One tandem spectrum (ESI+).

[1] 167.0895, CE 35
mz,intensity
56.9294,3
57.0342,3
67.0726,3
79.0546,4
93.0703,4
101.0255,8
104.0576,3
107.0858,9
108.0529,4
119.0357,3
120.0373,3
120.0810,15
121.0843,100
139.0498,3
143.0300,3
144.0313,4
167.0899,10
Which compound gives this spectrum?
Ion formula C9H12NO2+; adduct and structure open. What was isolated is the M+1 isotope of that ion. The spectrum may be mixed. Retention 6.5 min.

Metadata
Instrument: Q Exactive
Run details: setting: Puget Sound seawater, 8 m depth, summer; latitude and longitude as deposited: 48.15 N, 123.01 W; treatment: unamended control (no labelled homarine); time: 0 hours; method: HILIC positive mode DDA; material: marine particulate matter on filter
Dataset: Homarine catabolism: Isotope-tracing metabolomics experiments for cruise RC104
